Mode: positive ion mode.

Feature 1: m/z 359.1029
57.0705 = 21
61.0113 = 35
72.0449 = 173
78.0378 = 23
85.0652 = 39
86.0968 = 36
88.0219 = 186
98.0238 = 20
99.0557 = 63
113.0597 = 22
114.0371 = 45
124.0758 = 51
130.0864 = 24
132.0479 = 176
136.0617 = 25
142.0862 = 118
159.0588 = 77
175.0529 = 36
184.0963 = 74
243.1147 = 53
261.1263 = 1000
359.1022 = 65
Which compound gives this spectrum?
[M+H]+ of C11H23N2O7PS, probably Phosphopantetheine, CC(C)(COP(=O)(O)O)C(O)C(=O)NCCC(=O)NCCS. Likely class: Organic phosphoric acids and derivatives. Estimated probability 0.80. RT 52 s.
Assigned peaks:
- 359.1022 precursor
- 261.1263 C11H21N2O3S+ (piece *CC(C)(C)C(O)C(=O)NCCC(=O)NCCS)
- 184.0963 C9H14NO3+
- 159.0588 C6H11N2OS+
- 142.0862 C7H12NO2+
- 132.0479 C5H10NOS+ (piece *CCC(=O)NCCS)
- 124.0758 C7H10NO+
- 114.0371 C5H8NS+
- 99.0557 C4H7N2O+
- 88.0219 C3H6NS+
- 72.0449 C3H6NO+
Ranked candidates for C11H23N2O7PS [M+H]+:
- Phosphopantetheine, CC(C)(COP(=O)(O)O)C(O)C(=O)NCCC(=O)NCCS: 80%
- other: 20%

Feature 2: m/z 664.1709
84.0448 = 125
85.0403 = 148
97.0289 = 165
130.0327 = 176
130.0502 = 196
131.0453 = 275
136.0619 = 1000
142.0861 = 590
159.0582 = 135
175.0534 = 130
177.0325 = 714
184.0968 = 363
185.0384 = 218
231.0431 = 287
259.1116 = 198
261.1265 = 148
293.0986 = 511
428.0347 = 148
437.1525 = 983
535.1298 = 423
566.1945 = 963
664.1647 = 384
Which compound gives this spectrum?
Precursor loses C5H7NO3 to 535.1298. Small ions: 130.0502 C5H8NO3+, 97.0289 C5H5O2+, 85.0403 C3H5N2O+, 84.0448 C4H6NO+. RT 48 s.

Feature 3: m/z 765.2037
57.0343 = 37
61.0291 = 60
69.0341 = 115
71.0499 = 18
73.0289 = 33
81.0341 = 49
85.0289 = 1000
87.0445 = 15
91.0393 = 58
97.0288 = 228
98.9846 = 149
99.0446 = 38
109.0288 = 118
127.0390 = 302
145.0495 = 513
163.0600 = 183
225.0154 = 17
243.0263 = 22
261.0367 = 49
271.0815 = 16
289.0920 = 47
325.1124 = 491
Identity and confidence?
Small ions: 109.0288 C6H5O2+, 97.0288 C5H5O2+, 91.0393 C3H7O3+, 85.0289 C4H5O2+, 69.0341 C4H5O+, 61.0291 C2H5O2+. RT 39 s.

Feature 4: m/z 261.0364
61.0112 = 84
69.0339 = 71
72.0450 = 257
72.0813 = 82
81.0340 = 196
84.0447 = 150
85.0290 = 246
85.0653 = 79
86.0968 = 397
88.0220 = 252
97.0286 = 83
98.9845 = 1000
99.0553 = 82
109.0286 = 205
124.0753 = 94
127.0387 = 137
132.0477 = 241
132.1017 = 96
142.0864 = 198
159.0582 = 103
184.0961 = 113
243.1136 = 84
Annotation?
Precursor loses C6H10O5 to 98.9845. Small ions: 109.0286 C6H5O2+, 99.0553 C4H7N2O+, 97.0286 C5H5O2+, 85.0290 C4H5O2+, 81.0340 C5H5O+, 72.0450 C3H6NO+, 69.0339 C4H5O+. RT 56 s.

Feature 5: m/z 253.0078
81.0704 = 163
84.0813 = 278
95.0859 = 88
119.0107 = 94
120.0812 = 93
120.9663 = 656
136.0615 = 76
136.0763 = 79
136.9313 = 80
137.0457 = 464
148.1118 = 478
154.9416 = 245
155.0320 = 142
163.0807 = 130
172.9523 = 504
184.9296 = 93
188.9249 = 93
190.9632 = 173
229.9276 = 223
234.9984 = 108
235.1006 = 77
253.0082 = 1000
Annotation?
Precursor loses H2O to 234.9984, H3PO4 to 155.0320, C5H8O4 to 120.9663. RT 42 s.

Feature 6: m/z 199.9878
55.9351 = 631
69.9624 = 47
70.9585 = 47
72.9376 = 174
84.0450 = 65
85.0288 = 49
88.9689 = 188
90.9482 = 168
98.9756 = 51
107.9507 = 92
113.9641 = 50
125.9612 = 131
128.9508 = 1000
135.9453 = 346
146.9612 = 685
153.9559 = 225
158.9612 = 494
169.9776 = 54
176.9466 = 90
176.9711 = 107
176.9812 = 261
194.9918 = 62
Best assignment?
Reads as inorganic or metal-containing ion. Estimated probability 0.80. RT 57 s.

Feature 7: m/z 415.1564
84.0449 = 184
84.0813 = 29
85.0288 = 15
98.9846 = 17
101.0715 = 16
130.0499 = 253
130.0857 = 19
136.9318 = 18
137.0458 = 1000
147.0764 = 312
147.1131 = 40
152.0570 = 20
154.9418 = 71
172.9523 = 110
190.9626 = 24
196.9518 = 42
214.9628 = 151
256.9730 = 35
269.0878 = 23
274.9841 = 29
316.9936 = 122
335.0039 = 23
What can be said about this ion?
Small ions: 147.0764 C5H11N2O3+, 130.0499 C5H8NO3+, 84.0449 C4H6NO+. Commonly read as 84.0449 (glutamate or glutamine fragment), though other structures fit. RT 42 s.

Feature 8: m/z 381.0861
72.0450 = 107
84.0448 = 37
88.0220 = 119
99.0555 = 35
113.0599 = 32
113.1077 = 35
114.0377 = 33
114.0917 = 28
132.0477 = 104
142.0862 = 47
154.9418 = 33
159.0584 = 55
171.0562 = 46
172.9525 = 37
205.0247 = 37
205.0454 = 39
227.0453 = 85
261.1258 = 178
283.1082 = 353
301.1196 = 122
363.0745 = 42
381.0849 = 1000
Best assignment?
[M+Na]+ of C11H23N2O7PS, probably Phosphopantetheine, CC(C)(COP(=O)(O)O)C(O)C(=O)NCCC(=O)NCCS. Likely class: Organic phosphoric acids and derivatives. Estimated probability 0.72. RT 50 s.
Assigned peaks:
- 381.0849 precursor
- 363.0745 C11H21N2NaO6PS+ (loss of H2O)
- 301.1196 C11H22N2NaO4S+ (loss of HPO3)
- 283.1082 C11H20N2NaO3S+ (loss of H3PO4)
- 261.1258 C9H22N2NaO3S+
- 227.0453 C8H13NaO4P+
- 159.0584 C6H11N2OS+
- 142.0862 C7H12NO2+
- 132.0477 C5H10NOS+ (piece *CCC(=O)NCCS)
- 114.0917 C6H12NO+
- 114.0377 C5H8NS+
- 113.1077 C6H13N2+
- 113.0599 C6H9O2+
- 99.0555 C4H7N2O+
- 88.0220 C3H6NS+
- 84.0448 C4H6NO+
- 72.0450 C3H6NO+
Ranked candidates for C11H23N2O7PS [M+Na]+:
- Phosphopantetheine, CC(C)(COP(=O)(O)O)C(O)C(=O)NCCC(=O)NCCS: 72%
- 4'-Phosphopantetheine, CC(C)(COO[PH](=O)O)C(O)C(=O)NCCC(=O)NCCS: 8%
- other: 20%

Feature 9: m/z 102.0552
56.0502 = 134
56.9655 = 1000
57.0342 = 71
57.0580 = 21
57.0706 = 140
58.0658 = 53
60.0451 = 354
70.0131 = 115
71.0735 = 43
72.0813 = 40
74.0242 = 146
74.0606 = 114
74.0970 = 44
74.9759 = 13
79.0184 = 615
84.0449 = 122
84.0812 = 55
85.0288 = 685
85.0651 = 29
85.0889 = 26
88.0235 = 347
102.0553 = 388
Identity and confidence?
Ion formula probably C4H8NO2+. RT 54 s.

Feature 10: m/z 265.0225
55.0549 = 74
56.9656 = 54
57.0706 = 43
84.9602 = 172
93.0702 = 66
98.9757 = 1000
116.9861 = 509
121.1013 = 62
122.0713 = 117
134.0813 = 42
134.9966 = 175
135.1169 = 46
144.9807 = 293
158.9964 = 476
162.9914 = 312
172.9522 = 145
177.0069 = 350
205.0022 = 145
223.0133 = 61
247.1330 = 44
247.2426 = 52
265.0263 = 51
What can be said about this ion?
Probably not a sample metabolite as such: calcium adduct ion, CaC7H13O8+. Estimated probability 0.92. RT 53 s.

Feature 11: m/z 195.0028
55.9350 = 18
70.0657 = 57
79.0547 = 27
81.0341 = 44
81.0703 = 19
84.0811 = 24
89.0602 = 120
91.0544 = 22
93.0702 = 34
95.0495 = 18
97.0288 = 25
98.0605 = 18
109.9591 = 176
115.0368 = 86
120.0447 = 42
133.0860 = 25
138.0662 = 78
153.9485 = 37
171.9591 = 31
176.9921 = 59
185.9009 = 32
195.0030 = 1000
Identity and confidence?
Precursor loses H2O to 176.9921, HPO3 to 115.0368. RT 43 s.

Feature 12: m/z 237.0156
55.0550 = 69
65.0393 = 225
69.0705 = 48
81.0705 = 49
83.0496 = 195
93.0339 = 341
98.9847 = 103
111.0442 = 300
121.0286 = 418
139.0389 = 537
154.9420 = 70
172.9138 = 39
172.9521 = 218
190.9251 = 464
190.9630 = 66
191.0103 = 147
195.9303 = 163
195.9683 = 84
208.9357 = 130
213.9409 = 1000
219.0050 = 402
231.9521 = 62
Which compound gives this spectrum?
Likely formula C7H9O7P ([M+H]+, ion C7H10O7P+). This scan alone may not settle the call. Estimated probability 0.72. RT 43 s.
Assigned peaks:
- 219.0050 C7H8O6P+ (loss of H2O)
- 191.0103 C6H8O5P+ (loss of CH2O2)
- 139.0389 C7H7O3+ (loss of H3PO4)
- 121.0286 C7H5O2+
- 111.0442 C6H7O2+
- 98.9847 H4O4P+
- 93.0339 C6H5O+
- 83.0496 C5H7O+
- 81.0705 C6H9+
- 69.0705 C5H9+
- 65.0393 C5H5+
- 55.0550 C4H7+

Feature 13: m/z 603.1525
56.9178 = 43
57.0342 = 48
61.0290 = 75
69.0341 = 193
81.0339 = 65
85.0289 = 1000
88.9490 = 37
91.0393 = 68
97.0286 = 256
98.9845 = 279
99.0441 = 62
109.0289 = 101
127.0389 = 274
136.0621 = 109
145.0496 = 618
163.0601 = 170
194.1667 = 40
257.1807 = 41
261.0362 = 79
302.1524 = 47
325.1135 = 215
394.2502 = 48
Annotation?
Small ions: 136.0621 C5H6N5+, 109.0289 C6H5O2+, 97.0286 C5H5O2+, 91.0393 C3H7O3+, 85.0289 C4H5O2+, 81.0339 C5H5O+, 69.0341 C4H5O+, 61.0290 C2H5O2+. RT 50 s.

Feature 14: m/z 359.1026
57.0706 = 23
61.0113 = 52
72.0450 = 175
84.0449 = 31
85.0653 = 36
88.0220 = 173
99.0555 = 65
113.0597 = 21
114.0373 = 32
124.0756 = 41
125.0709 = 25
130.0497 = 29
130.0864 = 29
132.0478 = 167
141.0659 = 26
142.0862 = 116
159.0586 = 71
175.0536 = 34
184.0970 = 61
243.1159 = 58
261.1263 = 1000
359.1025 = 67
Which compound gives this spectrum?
[M+H]+ of C11H23N2O7PS, probably Phosphopantetheine, CC(C)(COP(=O)(O)O)C(O)C(=O)NCCC(=O)NCCS. Likely class: Organic phosphoric acids and derivatives. Estimated probability 0.80. RT 41 s.
Assigned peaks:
- 359.1025 precursor
- 261.1263 C11H21N2O3S+ (piece *CC(C)(C)C(O)C(=O)NCCC(=O)NCCS)
- 184.0970 C9H14NO3+
- 159.0586 C6H11N2OS+
- 142.0862 C7H12NO2+
- 132.0478 C5H10NOS+ (piece *CCC(=O)NCCS)
- 124.0756 C7H10NO+
- 99.0555 C4H7N2O+
- 88.0220 C3H6NS+
- 72.0450 C3H6NO+
- 61.0113 C2H5S+
Ranked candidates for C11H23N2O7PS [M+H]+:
- Phosphopantetheine, CC(C)(COP(=O)(O)O)C(O)C(=O)NCCC(=O)NCCS: 80%
- other: 20%

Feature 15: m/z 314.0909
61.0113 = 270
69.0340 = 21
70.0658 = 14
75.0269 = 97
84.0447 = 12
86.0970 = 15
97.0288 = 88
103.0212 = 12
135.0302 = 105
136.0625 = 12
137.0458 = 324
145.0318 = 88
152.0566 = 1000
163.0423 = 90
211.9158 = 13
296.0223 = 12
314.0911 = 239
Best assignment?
Tentatively CSCC1OC(n2cnc3c(=O)[nH]c(N)nc32)C(O)C1O (C11H15N5O4S, [M+H]+). Likely class: 5'-deoxyribonucleosides. Estimated probability 0.52. RT 47 s.
Assigned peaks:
- 314.0911 precursor
- 163.0423 C6H11O3S+
- 152.0566 C5H6N5O+
- 145.0318 C6H9O2S+
- 137.0458 C5H5N4O+
- 135.0302 C5H3N4O+
- 97.0288 C5H5O2+
- 75.0269 C3H7S+
- 61.0113 C2H5S+
Ranked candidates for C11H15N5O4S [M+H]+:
- CSCC1OC(n2cnc3c(=O)[nH]c(N)nc32)C(O)C1O: 52%
- CSCC1OC(n2c(=O)[nH]c3c(N)ncnc32)C(O)C1O: 4%
- other: 44%

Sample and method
Species: Golden Syrian hamster
MS platform: Q Exactive Plus
Preparation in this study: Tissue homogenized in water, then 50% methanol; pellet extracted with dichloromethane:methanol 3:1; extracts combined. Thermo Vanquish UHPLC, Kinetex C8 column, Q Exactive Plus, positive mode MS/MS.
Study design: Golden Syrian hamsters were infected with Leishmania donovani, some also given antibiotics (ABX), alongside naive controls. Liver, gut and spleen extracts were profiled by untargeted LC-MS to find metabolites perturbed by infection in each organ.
Sample metadata: treatment: no antibiotics; method: C8 column, positive mode, Q Exactive Plus; material: liver; health: uninfected
Study: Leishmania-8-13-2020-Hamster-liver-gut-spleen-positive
